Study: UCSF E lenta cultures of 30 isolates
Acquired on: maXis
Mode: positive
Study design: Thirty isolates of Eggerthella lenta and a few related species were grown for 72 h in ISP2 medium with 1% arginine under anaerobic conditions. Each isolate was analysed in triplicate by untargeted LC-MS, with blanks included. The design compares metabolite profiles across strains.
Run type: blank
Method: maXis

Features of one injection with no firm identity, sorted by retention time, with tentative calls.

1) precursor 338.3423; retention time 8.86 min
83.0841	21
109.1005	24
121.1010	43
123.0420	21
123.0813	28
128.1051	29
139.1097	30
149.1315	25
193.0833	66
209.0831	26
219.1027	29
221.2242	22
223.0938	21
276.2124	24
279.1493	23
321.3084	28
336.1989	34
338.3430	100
Low-mass fragments fit 123.0813 C8H11O+, 121.1010 C9H13+. No confident formula. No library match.

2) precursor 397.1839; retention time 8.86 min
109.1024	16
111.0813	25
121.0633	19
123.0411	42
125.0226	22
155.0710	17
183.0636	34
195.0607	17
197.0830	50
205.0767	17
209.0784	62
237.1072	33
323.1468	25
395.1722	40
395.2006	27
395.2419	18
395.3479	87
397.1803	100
Low-mass fragments fit 155.0710 C8H11O3+, 111.0813 C7H11O+, 109.1024 C8H13+. No confident formula. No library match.

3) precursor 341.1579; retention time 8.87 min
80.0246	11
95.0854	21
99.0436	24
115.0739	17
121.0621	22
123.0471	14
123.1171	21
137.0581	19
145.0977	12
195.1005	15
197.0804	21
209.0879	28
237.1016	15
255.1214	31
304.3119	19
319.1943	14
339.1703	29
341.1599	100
Ion formula probably C16H22N4NaO3+. Another ion of the same compound would help confirm this. Estimated probability 0.60.
Peak formulas, by exact mass: m/z 341.1599 precursor; m/z 255.1214 C12H16N4NaO+ loss of C4H6O2; m/z 197.0804 C9H10N4Na+; m/z 145.0977 C6H13N2O2+; m/z 137.0581 C6H10NaO2+; m/z 123.1171 C9H15+; m/z 121.0621 C6H10NaO+; m/z 99.0436 C5H7O2+; m/z 95.0854 C7H11+; m/z 80.0246 C3H2N3+

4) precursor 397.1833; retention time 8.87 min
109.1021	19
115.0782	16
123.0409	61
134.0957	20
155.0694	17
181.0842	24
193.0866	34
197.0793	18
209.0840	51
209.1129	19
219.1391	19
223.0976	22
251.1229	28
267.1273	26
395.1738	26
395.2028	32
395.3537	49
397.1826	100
Low-mass fragments fit 109.1021 C8H13+. No confident formula. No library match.

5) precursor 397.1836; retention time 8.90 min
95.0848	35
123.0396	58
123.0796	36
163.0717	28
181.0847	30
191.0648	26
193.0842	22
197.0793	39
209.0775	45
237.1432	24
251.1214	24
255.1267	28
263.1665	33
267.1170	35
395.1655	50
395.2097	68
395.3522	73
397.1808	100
No confident formula. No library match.

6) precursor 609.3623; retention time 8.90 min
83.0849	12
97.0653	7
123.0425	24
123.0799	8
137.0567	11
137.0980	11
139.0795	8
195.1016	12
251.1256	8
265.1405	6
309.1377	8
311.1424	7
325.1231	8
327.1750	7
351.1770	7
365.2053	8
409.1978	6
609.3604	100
Low-mass fragments fit 97.0653 C6H9O+, 83.0849 C6H11+. No confident formula. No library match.

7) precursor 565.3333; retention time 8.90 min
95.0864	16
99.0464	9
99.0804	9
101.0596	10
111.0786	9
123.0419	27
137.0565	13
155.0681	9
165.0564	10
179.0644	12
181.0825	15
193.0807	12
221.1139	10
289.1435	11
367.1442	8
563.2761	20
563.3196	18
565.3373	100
Low-mass fragments fit 95.0864 C7H11+. No confident formula. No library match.

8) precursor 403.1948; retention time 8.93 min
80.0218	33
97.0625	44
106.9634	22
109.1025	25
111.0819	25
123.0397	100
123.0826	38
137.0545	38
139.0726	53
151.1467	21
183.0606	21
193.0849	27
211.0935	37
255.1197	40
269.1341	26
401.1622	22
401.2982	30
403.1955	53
No confident formula. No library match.

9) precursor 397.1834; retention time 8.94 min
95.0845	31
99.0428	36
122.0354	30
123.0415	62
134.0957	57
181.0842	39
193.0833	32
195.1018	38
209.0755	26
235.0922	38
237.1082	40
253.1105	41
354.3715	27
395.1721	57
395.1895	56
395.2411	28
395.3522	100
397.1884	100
No confident formula. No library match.

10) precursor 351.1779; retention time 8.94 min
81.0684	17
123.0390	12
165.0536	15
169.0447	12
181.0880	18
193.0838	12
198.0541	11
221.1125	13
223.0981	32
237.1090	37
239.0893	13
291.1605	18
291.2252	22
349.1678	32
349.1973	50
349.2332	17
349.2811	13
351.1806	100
Ion formula probably C17H28NaO6+. This spectrum alone may not be enough to confirm it.

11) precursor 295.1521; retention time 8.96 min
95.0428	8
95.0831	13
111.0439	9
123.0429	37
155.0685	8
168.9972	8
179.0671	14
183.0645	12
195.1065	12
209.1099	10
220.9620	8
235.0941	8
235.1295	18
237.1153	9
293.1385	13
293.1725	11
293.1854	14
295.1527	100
Mass differences fit C2H4O2 to 235.1295. No confident formula. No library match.

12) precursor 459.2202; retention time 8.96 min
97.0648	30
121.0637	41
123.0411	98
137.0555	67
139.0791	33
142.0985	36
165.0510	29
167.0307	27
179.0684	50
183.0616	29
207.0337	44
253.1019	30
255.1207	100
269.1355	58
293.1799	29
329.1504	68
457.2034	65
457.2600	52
No confident formula. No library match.

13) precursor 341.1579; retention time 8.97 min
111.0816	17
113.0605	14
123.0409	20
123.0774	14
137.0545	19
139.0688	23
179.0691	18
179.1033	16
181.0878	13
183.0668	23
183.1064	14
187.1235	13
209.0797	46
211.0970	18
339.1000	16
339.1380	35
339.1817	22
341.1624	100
Mass differences fit C6H10O5 to 179.1033. Low-mass fragments fit 113.0605 C6H9O2+, 111.0816 C7H11O+. No confident formula. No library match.

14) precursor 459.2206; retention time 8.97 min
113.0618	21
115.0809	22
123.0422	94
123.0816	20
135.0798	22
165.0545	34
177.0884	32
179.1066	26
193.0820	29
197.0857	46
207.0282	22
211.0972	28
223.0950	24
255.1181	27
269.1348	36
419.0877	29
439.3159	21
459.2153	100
Low-mass fragments fit 123.0816 C8H11O+. No confident formula. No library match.

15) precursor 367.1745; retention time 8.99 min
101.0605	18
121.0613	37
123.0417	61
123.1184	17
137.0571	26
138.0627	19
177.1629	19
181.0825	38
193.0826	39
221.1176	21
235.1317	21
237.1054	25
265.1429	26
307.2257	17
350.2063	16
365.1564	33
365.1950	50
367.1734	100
Ion formula probably C17H28NaO7+. This spectrum alone may not be enough to confirm it.
